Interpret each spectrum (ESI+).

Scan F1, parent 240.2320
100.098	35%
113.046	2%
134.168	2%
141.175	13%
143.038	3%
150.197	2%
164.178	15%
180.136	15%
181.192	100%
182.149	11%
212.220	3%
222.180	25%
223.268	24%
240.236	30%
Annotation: Tentative composition C15H30NO+. This scan alone may not settle the call. Some main peaks are unassigned, so the spectrum may be mixed. RT = 4612 s

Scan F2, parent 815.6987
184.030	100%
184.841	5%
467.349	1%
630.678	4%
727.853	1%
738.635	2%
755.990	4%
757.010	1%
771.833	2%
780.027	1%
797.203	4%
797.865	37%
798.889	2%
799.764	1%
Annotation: Ion formula C47H96N2O6P+; adduct and structure open. This scan alone may not settle the call. Confidence 0.92. RT = 4634 s

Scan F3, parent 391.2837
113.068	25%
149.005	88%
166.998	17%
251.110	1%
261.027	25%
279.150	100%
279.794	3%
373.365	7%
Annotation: Ion formula C24H39O4+; adduct and structure open. This scan alone may not settle the call. Some main peaks are unassigned, so the spectrum may be mixed. RT = 4546 s

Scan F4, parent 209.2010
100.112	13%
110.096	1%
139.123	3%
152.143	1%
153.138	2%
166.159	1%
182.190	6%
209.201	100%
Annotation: C13H25N2+; most likely C13H24N2 as [M+H]+. No structure assigned. Confidence 0.82. RT = 4660 s.
Annotated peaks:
- 209.201: C13H25N2+ (precursor)
- 182.190: C12H24N+
- 166.159: C11H20N+
- 153.138: C9H17N2+
- 152.143: C10H18N+
- 139.123: C8H15N2+
- 110.096: C7H12N+
- 100.112: C6H14N+

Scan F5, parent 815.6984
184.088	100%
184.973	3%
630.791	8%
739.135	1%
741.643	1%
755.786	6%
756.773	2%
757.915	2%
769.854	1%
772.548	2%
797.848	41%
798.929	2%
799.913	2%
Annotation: A weak lead: SM 42:1;O2, C47H95N2O6P, [M+H]+. This scan alone may not settle the call. Confidence 0.67. RT = 4698 s

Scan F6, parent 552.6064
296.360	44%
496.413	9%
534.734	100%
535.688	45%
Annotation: Reads as inorganic or metal-containing ion. Confidence 0.80. RT = 4557 s

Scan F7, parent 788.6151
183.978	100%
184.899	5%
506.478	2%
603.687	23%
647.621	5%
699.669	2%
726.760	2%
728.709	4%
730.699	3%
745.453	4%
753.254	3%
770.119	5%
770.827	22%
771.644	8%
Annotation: A weak lead: PC 36:1, C44H86NO8P, [M+H]+. Confidence 0.58. RT = 4671 s

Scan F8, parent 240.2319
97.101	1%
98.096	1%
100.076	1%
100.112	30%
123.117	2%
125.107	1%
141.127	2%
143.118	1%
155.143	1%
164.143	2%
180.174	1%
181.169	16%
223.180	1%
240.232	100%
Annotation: Tentative composition C15H30NO+. Confidence 0.64. RT = 4678 s.
Annotated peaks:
- 240.232: C15H30NO+ (precursor)
- 141.127: C9H17O+
- 123.117: C9H15+
- 100.112: C6H14N+

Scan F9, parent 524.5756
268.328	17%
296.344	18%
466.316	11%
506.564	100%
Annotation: Tentative composition C35H74NO+. Confidence 0.90. RT = 4687 s.
Possible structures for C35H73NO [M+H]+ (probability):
- N-heptadecyl-N-octadecylhydroxylamine, CCCCCCCCCCCCCCCCCCN(O)CCCCCCCCCCCCCCCCC, p=0.12
- 18-(heptadecylamino)octadecan-7-ol, CCCCCCCCCCCCCCCCCNCCCCCCCCCCCC(O)CCCCCC, p=0.06
- not listed, p=0.82
Annotated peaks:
- 506.564: C35H72N+

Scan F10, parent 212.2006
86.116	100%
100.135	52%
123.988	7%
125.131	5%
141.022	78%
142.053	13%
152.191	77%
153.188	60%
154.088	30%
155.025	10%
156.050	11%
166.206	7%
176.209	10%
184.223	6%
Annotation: Tentative composition C13H26NO+. This scan alone may not settle the call. Some main peaks are unassigned, so the spectrum may be mixed. RT = 4706 s

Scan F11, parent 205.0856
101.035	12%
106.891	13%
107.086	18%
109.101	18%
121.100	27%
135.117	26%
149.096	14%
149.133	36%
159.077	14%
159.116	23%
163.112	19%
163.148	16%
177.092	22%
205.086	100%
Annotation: Ion formula C12H13O3+; adduct and structure open. This scan alone may not settle the call. RT = 4575 s

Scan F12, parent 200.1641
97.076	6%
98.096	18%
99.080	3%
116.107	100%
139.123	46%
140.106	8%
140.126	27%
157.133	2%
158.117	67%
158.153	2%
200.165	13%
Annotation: C11H22NO2+; most likely C11H21NO2 as [M+H]+. No structure assigned. Confidence 0.74. RT = 4586 s.
Annotated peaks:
- 200.165: C11H22NO2+ (precursor)
- 158.117: C8H16NO2+
- 140.106: C8H14NO+
- 116.107: C6H14NO+
- 98.096: C6H12N+

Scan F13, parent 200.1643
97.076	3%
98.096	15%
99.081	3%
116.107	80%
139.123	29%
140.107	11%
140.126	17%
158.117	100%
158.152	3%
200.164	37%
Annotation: C11H22NO2+; most likely C11H21NO2 as [M+H]+. No structure assigned. Confidence 0.74. RT = 4649 s.
Annotated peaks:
- 200.164: C11H22NO2+ (precursor)
- 158.117: C8H16NO2+
- 140.107: C8H14NO+
- 116.107: C6H14NO+
- 98.096: C6H12N+

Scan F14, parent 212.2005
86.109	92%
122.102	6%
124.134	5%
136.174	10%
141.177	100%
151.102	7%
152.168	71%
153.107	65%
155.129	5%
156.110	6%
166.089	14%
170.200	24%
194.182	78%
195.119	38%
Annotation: Tentative composition C13H26NO+. Some main peaks are unassigned, so the spectrum may be mixed. RT = 4644 s

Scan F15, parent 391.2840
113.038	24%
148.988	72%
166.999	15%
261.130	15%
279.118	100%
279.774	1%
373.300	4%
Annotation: Tentative composition C24H39O4+. This scan alone may not settle the call. Some main peaks are unassigned, so the spectrum may be mixed. RT = 4608 s

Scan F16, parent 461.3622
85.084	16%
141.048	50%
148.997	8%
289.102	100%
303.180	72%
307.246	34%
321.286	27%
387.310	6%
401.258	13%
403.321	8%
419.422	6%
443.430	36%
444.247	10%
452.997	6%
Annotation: Tentative composition C29H49O4+. This scan alone may not settle the call. Some main peaks are unassigned, so the spectrum may be mixed. RT = 4707 s

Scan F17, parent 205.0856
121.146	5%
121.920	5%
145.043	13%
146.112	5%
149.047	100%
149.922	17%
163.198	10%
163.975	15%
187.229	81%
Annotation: Tentative composition C12H13O3+. This scan alone may not settle the call. Some main peaks are unassigned, so the spectrum may be mixed. RT = 4640 s

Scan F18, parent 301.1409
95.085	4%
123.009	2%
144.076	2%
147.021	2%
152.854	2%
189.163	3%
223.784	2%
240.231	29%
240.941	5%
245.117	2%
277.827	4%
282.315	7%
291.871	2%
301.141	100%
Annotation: Ion formula C16H22NaO4+; adduct and structure open. Another ion of the same compound would help confirm this. RT = 4651 s

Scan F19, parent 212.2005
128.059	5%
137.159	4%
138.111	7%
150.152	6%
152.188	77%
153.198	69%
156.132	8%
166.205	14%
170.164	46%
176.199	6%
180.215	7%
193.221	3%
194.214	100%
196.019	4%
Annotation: Tentative composition C13H26NO+. This scan alone may not settle the call. Some main peaks are unassigned, so the spectrum may be mixed. RT = 4580 s

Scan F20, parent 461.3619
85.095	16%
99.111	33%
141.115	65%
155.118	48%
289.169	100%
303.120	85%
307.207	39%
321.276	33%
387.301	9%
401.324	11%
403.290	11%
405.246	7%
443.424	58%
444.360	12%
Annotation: Tentative composition C29H49O4+. This scan alone may not settle the call. Some main peaks are unassigned, so the spectrum may be mixed. RT = 4645 s

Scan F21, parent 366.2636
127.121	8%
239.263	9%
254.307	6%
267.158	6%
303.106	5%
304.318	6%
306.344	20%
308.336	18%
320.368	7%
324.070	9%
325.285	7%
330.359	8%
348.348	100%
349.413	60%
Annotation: Tentative composition C21H36NO4+. This scan alone may not settle the call. Some main peaks are unassigned, so the spectrum may be mixed. RT = 4573 s

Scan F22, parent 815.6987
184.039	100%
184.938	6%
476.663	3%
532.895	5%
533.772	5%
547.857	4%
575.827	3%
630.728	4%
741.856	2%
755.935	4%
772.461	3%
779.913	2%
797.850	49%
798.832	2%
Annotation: Tentative composition C47H96N2O6P+. RT = 4575 s

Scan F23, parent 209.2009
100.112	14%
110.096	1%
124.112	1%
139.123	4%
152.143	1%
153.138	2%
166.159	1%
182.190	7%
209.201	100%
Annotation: C13H25N2+; most likely C13H24N2 as [M+H]+. No structure assigned. Confidence 0.82. RT = 4594 s.
Annotated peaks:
- 209.201: C13H25N2+ (precursor)
- 182.190: C12H24N+
- 166.159: C11H20N+
- 153.138: C9H17N2+
- 152.143: C10H18N+
- 139.123: C8H15N2+
- 110.096: C7H12N+
- 100.112: C6H14N+

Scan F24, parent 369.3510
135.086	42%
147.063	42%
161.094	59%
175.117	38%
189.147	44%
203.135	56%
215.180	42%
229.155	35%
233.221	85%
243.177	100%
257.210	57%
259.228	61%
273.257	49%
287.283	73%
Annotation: Ion formula C27H45+; adduct and structure open. This scan alone may not settle the call. Some main peaks are unassigned, so the spectrum may be mixed. RT = 4565 s

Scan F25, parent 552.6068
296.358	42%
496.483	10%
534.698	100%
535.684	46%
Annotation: Reads as inorganic or metal-containing ion. This scan alone may not settle the call. Confidence 0.77. RT = 4617 s

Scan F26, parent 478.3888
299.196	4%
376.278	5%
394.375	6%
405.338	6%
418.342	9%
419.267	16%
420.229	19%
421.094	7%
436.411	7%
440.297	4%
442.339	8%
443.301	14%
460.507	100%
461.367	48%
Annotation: Tentative composition C29H52NO4+. This scan alone may not settle the call. Some main peaks are unassigned, so the spectrum may be mixed. RT = 4705 s

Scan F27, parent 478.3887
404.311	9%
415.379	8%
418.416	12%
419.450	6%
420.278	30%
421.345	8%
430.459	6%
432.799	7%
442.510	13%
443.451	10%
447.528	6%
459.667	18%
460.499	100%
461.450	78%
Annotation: Tentative composition C29H52NO4+. This scan alone may not settle the call. Some main peaks are unassigned, so the spectrum may be mixed. RT = 4641 s

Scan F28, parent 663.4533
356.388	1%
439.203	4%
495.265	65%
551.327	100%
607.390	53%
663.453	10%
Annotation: [M+H]+ of C42H63O4P; probably Tris(2,4-di-tert-butylphenyl)phosphate, CC(C)(C)c1ccc(OP(=O)(Oc2ccc(C(C)(C)C)cc2C(C)(C)C)Oc2ccc(C(C)(C)C)cc2C(C)(C)C)c(C(C)(C)C)c1 or a near isomer. Class: Organic phosphoric acids and derivatives. Confidence 0.75. RT = 4650 s.
Possible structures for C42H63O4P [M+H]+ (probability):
- Tris(2,4-di-tert-butylphenyl)phosphate, CC(C)(C)c1ccc(OP(=O)(Oc2ccc(C(C)(C)C)cc2C(C)(C)C)Oc2ccc(C(C)(C)C)cc2C(C)(C)C)c(C(C)(C)C)c1, p=0.49
- tris(3,5-ditert-butylphenyl) phosphate, CC(C)(C)c1cc(OP(=O)(Oc2cc(C(C)(C)C)cc(C(C)(C)C)c2)Oc2cc(C(C)(C)C)cc(C(C)(C)C)c2)cc(C(C)(C)C)c1, p=0.04
- not listed, p=0.47
Annotated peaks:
- 663.453: C42H64O4P+ (precursor)
- 607.390: C38H56O4P+
- 551.327: C34H48O4P+
- 495.265: C30H40O4P+
- 439.203: C26H32O4P+

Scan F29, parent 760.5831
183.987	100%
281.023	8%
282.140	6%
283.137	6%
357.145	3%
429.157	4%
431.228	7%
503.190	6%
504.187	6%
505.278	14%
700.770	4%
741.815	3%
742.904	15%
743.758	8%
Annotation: Tentative composition C42H83NO8P+. RT = 4604 s

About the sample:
Sample origin: Homo sapiens
MS platform: LTQ Orbitrap Velos
Run details: time: 24 h; material: primary lung fibroblasts; treatment: mock infection (control); method: lipidomics LC-MS/MS, HSST3 column, positive mode
Data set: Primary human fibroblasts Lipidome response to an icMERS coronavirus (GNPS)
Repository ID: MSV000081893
